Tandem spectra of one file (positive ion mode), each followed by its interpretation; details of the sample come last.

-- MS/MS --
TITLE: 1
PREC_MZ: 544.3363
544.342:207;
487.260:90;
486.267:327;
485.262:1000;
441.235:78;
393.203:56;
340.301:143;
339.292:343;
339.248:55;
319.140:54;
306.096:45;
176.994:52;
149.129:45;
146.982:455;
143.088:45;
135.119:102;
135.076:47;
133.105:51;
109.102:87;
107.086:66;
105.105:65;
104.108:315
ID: Likely formula C26H52NO7P ([M+Na]+, ion C26H52NNaO7P+). Class: Glycerophospholipids. This scan alone may not settle the call. Retention 370 s.
Annotated peaks: 544.342 = C26H52NNaO7P+ precursor; 485.262 = C23H43NaO7P+; 339.292 = C21H39O3+; 176.994 = C3H7NaO5P+; 146.982 = C2H5NaO4P+; 109.102 = C8H13+; 107.086 = C8H11+; 104.108 = C5H14NO+

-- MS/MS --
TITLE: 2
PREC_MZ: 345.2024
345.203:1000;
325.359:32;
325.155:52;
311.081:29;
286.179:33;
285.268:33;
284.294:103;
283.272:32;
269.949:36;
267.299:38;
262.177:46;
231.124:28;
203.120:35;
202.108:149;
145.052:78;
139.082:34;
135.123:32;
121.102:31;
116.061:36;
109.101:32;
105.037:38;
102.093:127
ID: Fragments with one fitting formula: 121.102 C9H13+, 109.101 C8H13+. Retention 374 s.

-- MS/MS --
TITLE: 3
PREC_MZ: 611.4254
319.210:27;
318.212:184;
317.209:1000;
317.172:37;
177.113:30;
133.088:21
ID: Tentative composition C36H60NaO6+. Retention 378 s.
Annotated peaks: 317.209 = C18H30NaO3+

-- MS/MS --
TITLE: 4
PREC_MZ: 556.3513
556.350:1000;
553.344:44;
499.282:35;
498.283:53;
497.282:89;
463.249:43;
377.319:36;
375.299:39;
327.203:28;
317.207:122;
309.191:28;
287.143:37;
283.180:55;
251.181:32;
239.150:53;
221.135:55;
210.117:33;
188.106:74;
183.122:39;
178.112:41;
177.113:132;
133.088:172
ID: Mass differences fit C3H9N to 497.282. Retention 380 s.

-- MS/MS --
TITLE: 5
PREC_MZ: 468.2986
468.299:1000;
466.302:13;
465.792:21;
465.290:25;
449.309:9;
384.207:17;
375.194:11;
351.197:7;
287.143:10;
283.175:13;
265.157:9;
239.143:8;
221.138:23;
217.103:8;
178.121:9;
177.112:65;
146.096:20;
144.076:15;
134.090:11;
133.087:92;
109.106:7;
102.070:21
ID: Fragments with one fitting formula: 144.076 C5H10N3O2+, 133.087 C6H13O3+. Often a marker: 133.087 (polyethylene glycol unit); isomers are possible. Retention 380 s.

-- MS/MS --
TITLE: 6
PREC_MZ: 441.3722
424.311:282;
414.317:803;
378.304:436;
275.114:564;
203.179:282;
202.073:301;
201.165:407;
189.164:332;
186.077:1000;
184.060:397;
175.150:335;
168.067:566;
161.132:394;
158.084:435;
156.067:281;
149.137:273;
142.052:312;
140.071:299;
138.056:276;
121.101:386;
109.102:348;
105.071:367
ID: Fragments with one fitting formula: 161.132 C12H17+, 138.056 C7H8NO2+, 109.102 C8H13+. Retention 393 s.

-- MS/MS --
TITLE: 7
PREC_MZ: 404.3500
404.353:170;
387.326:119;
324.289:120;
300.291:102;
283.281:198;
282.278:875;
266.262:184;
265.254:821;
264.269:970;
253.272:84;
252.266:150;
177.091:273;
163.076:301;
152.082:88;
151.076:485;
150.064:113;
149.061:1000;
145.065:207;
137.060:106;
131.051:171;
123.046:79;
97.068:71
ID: [M+H]+ of C26H45NO2; a weak lead is 2-(octadecylamino)-2-phenylacetic acid, CCCCCCCCCCCCCCCCCCNC(C(=O)O)c1ccccc1 or something close to it. Retention 397 s.
Annotated peaks: 404.353 = C26H46NO2+ precursor; 387.326 = C26H43O2+; 324.289 = C20H38NO2+; 300.291 = C18H38NO2+; 282.278 = C18H36NO+; 265.254 = C18H33O+; 264.269 = C18H34N+; 177.091 = C11H13O2+; 163.076 = C10H11O2+; 151.076 = C9H11O2+; 149.061 = C9H9O2+; 145.065 = C10H9O+; 137.060 = C8H9O2+
Ranked candidates for C26H45NO2 [M+H]+: 2-(octadecylamino)-2-phenylacetic acid, CCCCCCCCCCCCCCCCCCNC(C(=O)O)c1ccccc1: 18%; none of these: 82%

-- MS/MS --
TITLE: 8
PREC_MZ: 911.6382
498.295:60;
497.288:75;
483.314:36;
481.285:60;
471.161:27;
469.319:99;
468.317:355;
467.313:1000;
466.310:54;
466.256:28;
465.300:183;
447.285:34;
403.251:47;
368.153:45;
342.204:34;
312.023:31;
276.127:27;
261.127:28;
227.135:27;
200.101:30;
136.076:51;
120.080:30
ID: Tentative composition C56H88NaO8+. This scan alone may not settle the call. Retention 402 s.
Annotated peaks: 467.313 = C28H44NaO4+; 403.251 = C24H35O5+

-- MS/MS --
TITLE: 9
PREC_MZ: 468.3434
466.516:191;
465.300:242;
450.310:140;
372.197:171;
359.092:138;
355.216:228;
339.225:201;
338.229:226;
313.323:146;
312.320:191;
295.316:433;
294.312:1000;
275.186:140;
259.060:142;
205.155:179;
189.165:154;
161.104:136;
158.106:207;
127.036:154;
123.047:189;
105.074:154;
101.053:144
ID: Ion formula C23H51NO6P+; adduct and structure open. This scan alone may not settle the call. Retention 403 s.

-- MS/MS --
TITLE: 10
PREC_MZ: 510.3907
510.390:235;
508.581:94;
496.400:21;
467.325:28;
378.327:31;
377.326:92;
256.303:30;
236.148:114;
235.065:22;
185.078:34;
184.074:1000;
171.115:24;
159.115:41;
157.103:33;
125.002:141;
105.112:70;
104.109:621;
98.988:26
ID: Likely formula C26H56NO6P ([M+H]+, ion C26H57NO6P+). Class: Glycerophospholipids. This scan alone may not settle the call. Retention 404 s.
Annotated peaks: 510.390 = C26H57NO6P+ precursor; 184.074 = C5H15NO4P+
Ranked candidates: CCCCCCCCCCCCCCCCCOCC(COP(=O)([O-])OCC[N+](C)(C)C)OC as [M+H]+: 4%; 1-O-Hexadecyl-2-O-ethyl-glycero-3-phosphocholine, CCCCCCCCCCCCCCCCOCC(COP(=O)(O)OCC[N+](C)(C)C)OCC as [M+H]+: 4%; CCCCCCCCCCCCCCCCCCC(OP(=O)(O)OCC[N+](C)(C)C)C(O)CO as [M+H]+: 3%; none of these: 89%

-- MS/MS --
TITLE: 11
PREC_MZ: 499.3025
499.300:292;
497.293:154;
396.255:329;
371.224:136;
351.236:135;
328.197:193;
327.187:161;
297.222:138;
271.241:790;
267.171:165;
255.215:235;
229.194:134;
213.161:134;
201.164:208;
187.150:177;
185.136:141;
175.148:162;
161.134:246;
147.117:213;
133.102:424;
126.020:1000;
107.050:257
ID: Fragments with one fitting formula: 147.117 C11H15+, 133.102 C10H13+, 107.050 C7H7O+. Retention 410 s.

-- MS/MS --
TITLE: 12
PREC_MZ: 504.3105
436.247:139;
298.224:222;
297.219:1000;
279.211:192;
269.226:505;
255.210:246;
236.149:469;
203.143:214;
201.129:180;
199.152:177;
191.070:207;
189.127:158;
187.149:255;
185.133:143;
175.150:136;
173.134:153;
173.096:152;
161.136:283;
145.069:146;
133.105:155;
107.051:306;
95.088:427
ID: Mass differences fit C5H8 to 436.247. Fragments with one fitting formula: 173.134 C13H17+. Retention 417 s.

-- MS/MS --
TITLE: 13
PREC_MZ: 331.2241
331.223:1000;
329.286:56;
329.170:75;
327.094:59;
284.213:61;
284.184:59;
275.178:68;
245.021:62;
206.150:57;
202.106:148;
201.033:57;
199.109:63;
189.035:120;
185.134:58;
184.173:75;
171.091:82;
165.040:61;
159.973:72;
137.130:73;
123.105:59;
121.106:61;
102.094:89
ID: Tentative composition C19H32NaO3+. Another ion of the same compound would help confirm this. Retention 423 s.

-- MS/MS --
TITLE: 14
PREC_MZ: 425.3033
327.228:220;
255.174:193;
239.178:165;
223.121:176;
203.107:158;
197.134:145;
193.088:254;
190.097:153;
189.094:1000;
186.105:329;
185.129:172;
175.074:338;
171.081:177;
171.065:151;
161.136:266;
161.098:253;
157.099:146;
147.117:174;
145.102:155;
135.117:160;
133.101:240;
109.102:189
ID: Tentative composition C28H41O3+. This scan alone may not settle the call. Retention 451 s.

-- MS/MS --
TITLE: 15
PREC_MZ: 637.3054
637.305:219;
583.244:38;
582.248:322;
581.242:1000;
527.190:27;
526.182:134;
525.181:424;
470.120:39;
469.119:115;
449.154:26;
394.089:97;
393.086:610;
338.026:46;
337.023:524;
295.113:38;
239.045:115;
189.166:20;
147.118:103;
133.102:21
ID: Tentative composition C33H51O8P2+. Retention 453 s.
Annotated peaks: 637.305 = C33H51O8P2+ precursor; 582.248 = C29H44O8P2+•; 581.242 = C29H43O8P2+; 525.181 = C25H35O8P2+; 469.119 = C21H27O8P2+; 393.086 = C15H23O8P2+; 239.045 = C4H17O7P2+; 147.118 = C11H15+
Ranked candidates for C33H50O8P2 [M+H]+: CC(C)(C)c1ccc(OP2(=O)OCC3(CO2)COP(=O)(Oc2ccc(C(C)(C)C)cc2C(C)(C)C)OC3)c(C(C)(C)C)c1: 47%; none of these: 53%

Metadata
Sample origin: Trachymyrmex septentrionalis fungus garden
Mass spectrometer: maXis
Method: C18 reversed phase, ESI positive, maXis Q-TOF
Extract: dichloromethane:methanol 2:1
Material: ant trash material
Title: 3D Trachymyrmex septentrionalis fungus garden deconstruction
